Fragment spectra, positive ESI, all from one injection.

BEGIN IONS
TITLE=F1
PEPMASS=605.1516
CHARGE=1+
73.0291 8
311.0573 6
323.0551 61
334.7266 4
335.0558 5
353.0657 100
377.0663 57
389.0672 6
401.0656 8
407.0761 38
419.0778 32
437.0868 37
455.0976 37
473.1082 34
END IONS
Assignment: Likely formula C28H28O15 ([M+H]+, ion C28H29O15+). Estimated probability 0.84. RT = 5.2 min.
Peak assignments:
m/z 73.0291 C3H5O2+
m/z 323.0551 C18H11O6+
m/z 335.0558 C19H11O6+
m/z 353.0657 C19H13O7+
m/z 377.0663 C21H13O7+
m/z 407.0761 C22H15O8+ loss of C6H14O7
m/z 437.0868 C23H17O9+ loss of C5H12O6
m/z 455.0976 C23H19O10+ loss of C5H10O5
m/z 473.1082 C23H21O11+ loss of C5H8O4

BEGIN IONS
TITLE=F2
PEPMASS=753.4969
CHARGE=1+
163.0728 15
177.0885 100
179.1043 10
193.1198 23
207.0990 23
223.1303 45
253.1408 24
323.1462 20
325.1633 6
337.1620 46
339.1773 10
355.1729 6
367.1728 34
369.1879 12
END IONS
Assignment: Tentative composition C36H74NaO14+. This ion alone may not settle the call. Estimated probability 0.58. RT = 8.2 min

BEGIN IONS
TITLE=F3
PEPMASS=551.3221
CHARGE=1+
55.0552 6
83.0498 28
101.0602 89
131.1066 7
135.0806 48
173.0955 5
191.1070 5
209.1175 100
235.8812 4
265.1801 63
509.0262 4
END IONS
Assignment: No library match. Formula candidates: C30H47O9+, score 0.81. If C30H47O9+: peaks explained: 265.1801 C16H25O3+, 209.1175 C12H17O3+, 191.1070 C12H15O2+, 173.0955 C12H13O+, 135.0806 C9H11O+, 131.1066 C7H15O2+, 101.0602 C5H9O2+, 83.0498 C5H7O+, 55.0552 C4H7+. RT = 7.3 min

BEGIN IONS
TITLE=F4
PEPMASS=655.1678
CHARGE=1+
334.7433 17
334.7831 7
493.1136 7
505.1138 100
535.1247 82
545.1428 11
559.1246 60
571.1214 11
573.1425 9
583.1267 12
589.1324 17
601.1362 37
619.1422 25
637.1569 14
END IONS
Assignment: Likely formula C32H30O15 ([M+H]+, ion C32H31O15+). Estimated probability 0.77. RT = 5.7 min.
Peak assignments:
m/z 493.1136 C26H21O10+ loss of C6H10O5
m/z 505.1138 C27H21O10+ loss of C5H10O5
m/z 535.1247 C28H23O11+ loss of C4H8O4
m/z 545.1428 C30H25O10+ loss of C2H6O5
m/z 559.1246 C30H23O11+ loss of C2H8O4
m/z 571.1214 C31H23O11+ loss of CH8O4
m/z 573.1425 C31H25O11+ loss of CH6O4
m/z 583.1267 C32H23O11+ loss of H8O4
m/z 589.1324 C31H25O12+ loss of CH6O3
m/z 601.1362 C32H25O12+ loss of 3 H2O
m/z 619.1422 C32H27O13+ loss of 2 H2O
m/z 637.1569 C32H29O14+ loss of H2O

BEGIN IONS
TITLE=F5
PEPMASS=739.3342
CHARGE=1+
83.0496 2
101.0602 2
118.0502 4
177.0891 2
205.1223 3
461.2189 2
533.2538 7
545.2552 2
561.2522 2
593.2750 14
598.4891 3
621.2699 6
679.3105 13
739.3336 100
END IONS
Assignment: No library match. No confident formula. Neutral losses: C6H10O4 to 593.2750. By mass alone: 118.0502 C4H8NO3+, 101.0602 C5H9O2+, 83.0496 C5H7O+. RT = 8.3 min

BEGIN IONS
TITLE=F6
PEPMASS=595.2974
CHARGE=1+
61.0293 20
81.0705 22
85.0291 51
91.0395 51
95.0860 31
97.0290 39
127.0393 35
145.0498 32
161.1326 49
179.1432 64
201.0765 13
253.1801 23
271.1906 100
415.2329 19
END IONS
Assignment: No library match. Formula candidates: C27H47O14+, score 0.69. If right, neutral C27H46O14, [M+H]+. If C27H47O14+: fragments: 415.2329 C21H35O8+, 271.1906 C15H27O4+, 253.1801 C15H25O3+, 201.0765 C9H13O5+, 179.1432 C12H19O+, 161.1326 C12H17+, 145.0498 C6H9O4+, 127.0393 C6H7O3+, 97.0290 C5H5O2+, 95.0860 C7H11+, 91.0395 C3H7O3+, 85.0291 C4H5O2+, 81.0705 C6H9+, 61.0293 C2H5O2+. Neutral losses: C6H12O6 to 415.2329, C12H20O10 to 271.1906. RT = 4.9 min

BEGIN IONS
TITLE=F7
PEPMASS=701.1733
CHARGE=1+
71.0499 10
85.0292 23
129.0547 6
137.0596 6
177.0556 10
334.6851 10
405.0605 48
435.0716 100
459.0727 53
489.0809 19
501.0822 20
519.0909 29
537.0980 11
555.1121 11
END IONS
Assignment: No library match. No confident formula. By mass alone: 85.0292 C4H5O2+, 71.0499 C4H7O+. RT = 4.4 min

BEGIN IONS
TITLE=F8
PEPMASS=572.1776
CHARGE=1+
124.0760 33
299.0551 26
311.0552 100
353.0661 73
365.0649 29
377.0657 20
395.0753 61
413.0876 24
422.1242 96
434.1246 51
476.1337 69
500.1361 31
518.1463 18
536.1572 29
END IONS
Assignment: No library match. Formula candidates: C28H30NO12+, score 0.85. If right, neutral C28H29NO12, [M+H]+. If C28H30NO12+: fragments: 536.1572 C28H26NO10+, 518.1463 C28H24NO9+, 500.1361 C28H22NO8+, 476.1337 C26H22NO8+, 434.1246 C24H20NO7+, 422.1242 C23H20NO7+, 413.0876 C21H17O9+, 395.0753 C21H15O8+, 377.0657 C21H13O7+, 365.0649 C20H13O7+, 353.0661 C19H13O7+, 311.0552 C17H11O6+, 299.0551 C16H11O6+, 124.0760 C7H10NO+. Neutral losses: 2 H2O to 536.1572, 3 H2O to 518.1463. RT = 4.5 min

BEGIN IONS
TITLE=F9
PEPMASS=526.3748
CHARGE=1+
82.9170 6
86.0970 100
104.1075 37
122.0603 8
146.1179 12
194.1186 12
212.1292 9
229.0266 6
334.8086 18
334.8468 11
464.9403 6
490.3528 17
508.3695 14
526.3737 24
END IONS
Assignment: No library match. Formula candidates: C29H52NO7+, score 0.57. If right, neutral C29H51NO7, [M+H]+. If C29H52NO7+: fragment formulas: 490.3528 C29H48NO5+, 212.1292 C11H18NO3+, 194.1186 C11H16NO2+, 146.1179 C7H16NO2+, 122.0603 C7H8NO+, 104.1075 C5H14NO+, 86.0970 C5H12N+. Neutral losses: 2 H2O to 490.3528. RT = 7.2 min

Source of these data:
Source: Phlox paniculata
Mass spectrometer: Orbitrap Fusion
Setting: botanical garden, adult live plants
Material: leaf
Data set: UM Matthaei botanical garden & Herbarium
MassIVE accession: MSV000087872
